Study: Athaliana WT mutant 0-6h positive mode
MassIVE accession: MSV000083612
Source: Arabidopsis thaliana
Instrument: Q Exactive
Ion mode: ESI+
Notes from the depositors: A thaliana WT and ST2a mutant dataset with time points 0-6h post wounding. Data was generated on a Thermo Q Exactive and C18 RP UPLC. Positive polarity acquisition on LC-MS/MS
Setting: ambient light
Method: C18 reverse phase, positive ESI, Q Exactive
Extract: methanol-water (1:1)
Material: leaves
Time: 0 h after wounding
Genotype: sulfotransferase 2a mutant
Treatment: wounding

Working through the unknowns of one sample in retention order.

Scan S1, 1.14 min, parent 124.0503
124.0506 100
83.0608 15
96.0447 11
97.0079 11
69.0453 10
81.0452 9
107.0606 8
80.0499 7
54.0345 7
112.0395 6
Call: Best ion formula, uncertain: C5H6N3O+. A better scan would help confirm this.

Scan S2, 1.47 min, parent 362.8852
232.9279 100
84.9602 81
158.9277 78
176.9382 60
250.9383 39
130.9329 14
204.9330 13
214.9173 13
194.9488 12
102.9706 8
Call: Likely inorganic or metal-containing ion. Estimated probability 0.80.

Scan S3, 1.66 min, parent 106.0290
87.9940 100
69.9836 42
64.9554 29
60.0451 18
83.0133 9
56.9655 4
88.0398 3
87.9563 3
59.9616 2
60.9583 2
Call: No formula scored well. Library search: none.

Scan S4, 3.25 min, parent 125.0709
125.0711 100 C6H9N2O+ precursor
83.0609 32 C4H7N2+ (C2H2O lost)
97.0764 23 C5H9N2+ (CO lost)
88.9531 19
97.0079 18
107.0606 16 C6H7N2+ (H2O lost)
97.0288 16
56.0501 15 C3H6N+ (C3H3NO lost)
79.0547 14
84.0448 13 C4H6NO+ (C2H3N lost)
Call: The ion is C6H9N2O+. A better scan would help confirm this. Estimated probability 0.93.

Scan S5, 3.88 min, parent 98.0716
56.0501 100 C3H6N+ (CH2N2 lost)
98.0716 56 C4H8N3+ precursor
56.9655 37
70.0657 23
56.9429 6
72.9377 5
55.0185 4
55.0549 4
57.0454 4
70.0294 3
Call: Ion C4H8N3+, likely [M+H]+ of C4H7N3; structure open. Estimated probability 0.90.

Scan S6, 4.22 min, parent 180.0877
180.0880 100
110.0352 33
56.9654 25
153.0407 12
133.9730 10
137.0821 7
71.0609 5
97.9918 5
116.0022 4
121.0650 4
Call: Best ion formula, uncertain: C7H10N5O+. The call may need more than this one scan.

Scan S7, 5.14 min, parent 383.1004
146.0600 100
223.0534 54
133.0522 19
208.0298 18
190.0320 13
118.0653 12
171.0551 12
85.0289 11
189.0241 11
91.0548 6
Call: By mass alone: 118.0653 C8H8N+, 91.0548 C7H7+, 85.0289 C4H5O2+. No formula scored well. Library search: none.

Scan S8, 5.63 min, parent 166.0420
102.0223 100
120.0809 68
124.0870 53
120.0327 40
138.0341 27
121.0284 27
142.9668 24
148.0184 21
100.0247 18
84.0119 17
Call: No formula scored well. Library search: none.

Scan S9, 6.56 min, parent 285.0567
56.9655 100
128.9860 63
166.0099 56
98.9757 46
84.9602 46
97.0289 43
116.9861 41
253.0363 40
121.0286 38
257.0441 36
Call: By mass alone: 97.0289 C5H5O2+. No formula scored well. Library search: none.

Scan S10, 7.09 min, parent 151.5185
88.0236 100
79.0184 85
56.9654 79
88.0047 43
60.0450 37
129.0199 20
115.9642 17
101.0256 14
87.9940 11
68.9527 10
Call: No formula scored well. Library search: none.

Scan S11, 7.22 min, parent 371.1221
177.0545 100 C10H9O3+
117.0337 92 C8H5O+
145.0283 90 C9H5O2+
89.0390 75 C7H5+
201.0545 30 C12H9O3+
137.0596 19 C8H9O2+
149.0597 19 C9H9O2+
91.0546 17 C7H7+
134.0363 11 C8H6O2+•
119.0493 11 C8H7O+
Call: Best ion formula, uncertain: C19H19N2O6+. Estimated probability 0.82.

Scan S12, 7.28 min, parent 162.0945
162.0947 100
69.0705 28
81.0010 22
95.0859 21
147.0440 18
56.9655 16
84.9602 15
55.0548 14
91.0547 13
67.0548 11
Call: Best ion formula, uncertain: C7H16NOS+.

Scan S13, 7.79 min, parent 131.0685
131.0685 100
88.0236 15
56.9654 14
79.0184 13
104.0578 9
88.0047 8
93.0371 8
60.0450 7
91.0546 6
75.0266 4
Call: Neutral losses: HCN to 104.0578. By mass alone: 60.0450 C2H6NO+. No formula scored well. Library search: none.

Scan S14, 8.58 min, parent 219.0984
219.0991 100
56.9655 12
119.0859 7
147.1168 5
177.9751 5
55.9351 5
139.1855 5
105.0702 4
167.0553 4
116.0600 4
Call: The ion is C11H16NaO3+. This ion alone may not settle the call.

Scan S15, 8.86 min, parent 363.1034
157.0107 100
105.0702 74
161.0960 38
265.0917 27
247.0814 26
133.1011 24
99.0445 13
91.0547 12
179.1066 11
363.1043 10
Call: By mass alone: 133.1011 C10H13+, 105.0702 C8H9+, 99.0445 C5H7O2+, 91.0547 C7H7+. Formula candidates: C16H20NaO8+ (97% of fragment height). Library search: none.
